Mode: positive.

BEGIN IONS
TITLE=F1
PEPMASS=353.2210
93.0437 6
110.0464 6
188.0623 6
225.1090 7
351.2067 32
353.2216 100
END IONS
Best ion formula, uncertain: C20H30N2NaO2+. This scan alone may not settle the call. Retention 229 s.

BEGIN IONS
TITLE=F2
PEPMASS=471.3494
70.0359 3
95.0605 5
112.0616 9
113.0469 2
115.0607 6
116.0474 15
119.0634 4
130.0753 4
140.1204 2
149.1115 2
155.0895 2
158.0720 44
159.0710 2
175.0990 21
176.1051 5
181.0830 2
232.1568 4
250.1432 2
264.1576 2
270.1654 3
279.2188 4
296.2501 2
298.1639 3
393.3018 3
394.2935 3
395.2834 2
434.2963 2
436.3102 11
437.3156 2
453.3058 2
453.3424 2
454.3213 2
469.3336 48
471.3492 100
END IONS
Neutral losses: H2O + NH3 to 436.3102. Low-mass fragments fit 95.0605 C5H7N2+. Retention 231 s.

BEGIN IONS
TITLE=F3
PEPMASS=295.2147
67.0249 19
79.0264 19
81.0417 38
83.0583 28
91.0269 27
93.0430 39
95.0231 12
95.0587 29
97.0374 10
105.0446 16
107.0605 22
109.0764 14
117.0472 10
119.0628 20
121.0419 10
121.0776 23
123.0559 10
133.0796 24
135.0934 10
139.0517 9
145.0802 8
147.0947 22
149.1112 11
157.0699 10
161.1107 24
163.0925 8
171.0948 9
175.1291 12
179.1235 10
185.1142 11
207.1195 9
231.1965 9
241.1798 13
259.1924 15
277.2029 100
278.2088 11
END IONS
Neutral losses: H2O to 277.2029, 2 H2O to 259.1924. Low-mass fragments fit 109.0764 C6H9N2+, 107.0605 C6H7N2+, 105.0446 C6H5N2+, 95.0231 C4H3N2O+. Retention 247 s.

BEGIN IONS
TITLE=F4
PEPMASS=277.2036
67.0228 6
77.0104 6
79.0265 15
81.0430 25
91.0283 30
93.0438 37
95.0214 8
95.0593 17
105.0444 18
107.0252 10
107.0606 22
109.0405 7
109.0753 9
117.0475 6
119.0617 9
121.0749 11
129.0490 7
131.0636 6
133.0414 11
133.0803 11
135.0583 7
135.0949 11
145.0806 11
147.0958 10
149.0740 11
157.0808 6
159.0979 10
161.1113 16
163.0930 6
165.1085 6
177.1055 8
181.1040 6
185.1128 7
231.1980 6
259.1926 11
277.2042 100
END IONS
Neutral losses: H2O to 259.1926, CH2O2 to 231.1980. Low-mass fragments fit 107.0606 C6H7N2+, 105.0444 C6H5N2+. Retention 248 s.

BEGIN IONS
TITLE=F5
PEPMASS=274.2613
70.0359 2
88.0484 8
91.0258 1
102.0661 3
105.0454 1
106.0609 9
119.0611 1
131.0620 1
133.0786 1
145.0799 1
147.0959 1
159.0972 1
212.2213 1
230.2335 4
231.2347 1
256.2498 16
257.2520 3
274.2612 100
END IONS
Neutral losses: H2O to 256.2498. Low-mass fragments fit 102.0661 C3H8N3O+. Retention 252 s.

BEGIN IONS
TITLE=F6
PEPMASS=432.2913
136.0395 100 C7H6NO2+
137.0240 13
137.0410 7
414.2791 3
432.2908 20 C29H38NO2+ (precursor)
END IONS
Best ion formula, uncertain: C29H38NO2+. This scan alone may not settle the call. Confidence 0.70. Retention 260 s.
Structure candidates for C29H37NO2 [M+H]+, most likely first: 0.17 Aglepristone, CC=CC1(O)CCC2C3CCC4=CC(=O)CCC4=C3C(c3ccc(N(C)C)cc3)CC21C; 0.83 other

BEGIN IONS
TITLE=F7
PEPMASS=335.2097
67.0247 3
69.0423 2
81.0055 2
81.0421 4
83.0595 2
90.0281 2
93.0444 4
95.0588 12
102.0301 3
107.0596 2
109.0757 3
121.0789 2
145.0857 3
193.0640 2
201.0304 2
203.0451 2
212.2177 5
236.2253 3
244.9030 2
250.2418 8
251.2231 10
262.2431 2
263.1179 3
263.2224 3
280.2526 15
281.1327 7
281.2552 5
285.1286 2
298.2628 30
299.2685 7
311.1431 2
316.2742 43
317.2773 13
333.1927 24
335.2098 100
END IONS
Low-mass fragments fit 109.0757 C6H9N2+, 93.0444 C5H5N2+. Retention 262 s.

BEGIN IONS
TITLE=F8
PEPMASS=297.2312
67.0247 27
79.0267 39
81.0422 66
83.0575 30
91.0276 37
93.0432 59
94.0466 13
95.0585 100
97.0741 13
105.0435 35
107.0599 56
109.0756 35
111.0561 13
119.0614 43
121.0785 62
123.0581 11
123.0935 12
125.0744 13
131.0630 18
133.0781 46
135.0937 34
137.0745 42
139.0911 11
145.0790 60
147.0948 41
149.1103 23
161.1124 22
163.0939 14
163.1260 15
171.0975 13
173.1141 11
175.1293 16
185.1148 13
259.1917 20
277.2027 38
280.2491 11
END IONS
Low-mass fragments fit 111.0561 C5H7N2O+, 109.0756 C6H9N2+, 107.0599 C6H7N2+. Retention 263 s.

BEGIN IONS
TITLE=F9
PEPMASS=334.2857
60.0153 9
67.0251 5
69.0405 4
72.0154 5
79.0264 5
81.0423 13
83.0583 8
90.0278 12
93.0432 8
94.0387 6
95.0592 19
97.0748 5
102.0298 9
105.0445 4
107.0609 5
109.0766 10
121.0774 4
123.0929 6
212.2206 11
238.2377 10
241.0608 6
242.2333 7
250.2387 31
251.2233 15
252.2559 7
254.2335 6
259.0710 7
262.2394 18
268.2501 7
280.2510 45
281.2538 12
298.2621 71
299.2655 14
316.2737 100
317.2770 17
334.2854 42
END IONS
Neutral losses: H2O to 316.2737. Low-mass fragments fit 109.0766 C6H9N2+. Retention 263 s.

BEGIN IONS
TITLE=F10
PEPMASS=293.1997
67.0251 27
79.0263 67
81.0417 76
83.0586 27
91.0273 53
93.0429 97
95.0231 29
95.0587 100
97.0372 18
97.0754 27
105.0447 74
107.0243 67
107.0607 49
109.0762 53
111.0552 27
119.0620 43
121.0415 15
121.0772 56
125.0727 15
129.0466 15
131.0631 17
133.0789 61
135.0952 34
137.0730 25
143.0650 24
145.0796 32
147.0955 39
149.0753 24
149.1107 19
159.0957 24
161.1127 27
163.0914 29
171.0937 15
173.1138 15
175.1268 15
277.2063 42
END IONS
Low-mass fragments fit 109.0762 C6H9N2+, 107.0607 C6H7N2+, 105.0447 C6H5N2+, 97.0754 C5H9N2+. Retention 263 s.

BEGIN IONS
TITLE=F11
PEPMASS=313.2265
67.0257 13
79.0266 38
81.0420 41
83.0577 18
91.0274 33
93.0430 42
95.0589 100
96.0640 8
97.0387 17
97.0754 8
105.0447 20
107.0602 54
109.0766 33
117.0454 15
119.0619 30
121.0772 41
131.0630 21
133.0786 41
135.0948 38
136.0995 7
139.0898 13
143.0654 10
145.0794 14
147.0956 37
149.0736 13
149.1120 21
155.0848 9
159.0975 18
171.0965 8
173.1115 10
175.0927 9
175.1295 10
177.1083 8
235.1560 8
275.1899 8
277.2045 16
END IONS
Neutral losses: 2 H2O to 277.2045. Low-mass fragments fit 155.0848 C12H11+, 109.0766 C6H9N2+, 107.0602 C6H7N2+, 105.0447 C6H5N2+, 97.0754 C5H9N2+. Retention 264 s.

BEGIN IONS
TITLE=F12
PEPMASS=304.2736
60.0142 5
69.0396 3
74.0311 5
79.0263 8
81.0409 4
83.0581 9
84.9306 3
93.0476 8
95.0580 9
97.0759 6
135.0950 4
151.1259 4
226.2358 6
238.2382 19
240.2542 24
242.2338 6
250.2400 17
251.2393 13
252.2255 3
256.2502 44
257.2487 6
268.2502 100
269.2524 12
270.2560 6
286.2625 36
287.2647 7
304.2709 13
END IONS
Neutral losses: H2O to 286.2625. Low-mass fragments fit 97.0759 C5H9N2+. Retention 266 s.

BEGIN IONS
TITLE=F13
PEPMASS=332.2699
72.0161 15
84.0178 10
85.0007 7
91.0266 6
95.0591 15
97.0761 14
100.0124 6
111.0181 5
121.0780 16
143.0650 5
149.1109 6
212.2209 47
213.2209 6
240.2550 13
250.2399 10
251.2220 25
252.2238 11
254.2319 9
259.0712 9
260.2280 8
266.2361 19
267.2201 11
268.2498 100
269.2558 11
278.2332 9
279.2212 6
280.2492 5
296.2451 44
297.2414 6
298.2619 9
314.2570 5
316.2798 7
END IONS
Low-mass fragments fit 111.0181 C4H3N2O2+, 97.0761 C5H9N2+. Retention 268 s.

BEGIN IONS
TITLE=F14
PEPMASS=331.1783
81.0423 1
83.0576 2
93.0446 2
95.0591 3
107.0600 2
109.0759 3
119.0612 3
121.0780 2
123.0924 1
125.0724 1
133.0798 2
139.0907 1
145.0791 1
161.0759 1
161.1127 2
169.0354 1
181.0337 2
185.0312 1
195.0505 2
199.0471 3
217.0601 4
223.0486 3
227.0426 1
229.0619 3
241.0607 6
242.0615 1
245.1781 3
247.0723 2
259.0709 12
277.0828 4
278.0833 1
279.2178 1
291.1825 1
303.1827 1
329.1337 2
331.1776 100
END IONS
Neutral losses: C3H2O3 to 245.1781. Low-mass fragments fit 123.0924 C7H11N2+, 109.0759 C6H9N2+, 107.0600 C6H7N2+, 93.0446 C5H5N2+. Retention 276 s.

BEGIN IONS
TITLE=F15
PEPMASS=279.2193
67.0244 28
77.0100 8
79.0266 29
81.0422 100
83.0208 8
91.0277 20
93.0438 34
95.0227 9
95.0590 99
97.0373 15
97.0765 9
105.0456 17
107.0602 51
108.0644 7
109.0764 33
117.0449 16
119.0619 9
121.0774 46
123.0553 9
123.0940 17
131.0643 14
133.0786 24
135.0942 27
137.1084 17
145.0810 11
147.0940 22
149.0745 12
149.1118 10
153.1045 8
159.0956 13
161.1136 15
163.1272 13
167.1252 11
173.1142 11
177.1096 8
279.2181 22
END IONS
Low-mass fragments fit 123.0553 C6H7N2O+, 109.0764 C6H9N2+, 107.0602 C6H7N2+, 97.0765 C5H9N2+. Retention 277 s.

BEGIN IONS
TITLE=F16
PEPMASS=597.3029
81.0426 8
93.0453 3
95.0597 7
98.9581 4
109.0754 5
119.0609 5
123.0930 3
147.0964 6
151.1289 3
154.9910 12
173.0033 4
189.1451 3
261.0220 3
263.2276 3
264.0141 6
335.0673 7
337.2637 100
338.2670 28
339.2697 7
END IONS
Low-mass fragments fit 109.0754 C6H9N2+, 95.0597 C5H7N2+. Retention 282 s.

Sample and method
Source given for the study: Several mushrooms species
Instrument: impact HD
Study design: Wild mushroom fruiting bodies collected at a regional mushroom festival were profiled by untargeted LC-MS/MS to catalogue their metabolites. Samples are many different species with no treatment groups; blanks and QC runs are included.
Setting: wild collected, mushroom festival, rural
Material: mushroom fruiting body tissue
Extract: methanol
Project: Mount Pisgah Mushrooms 2019 Samples
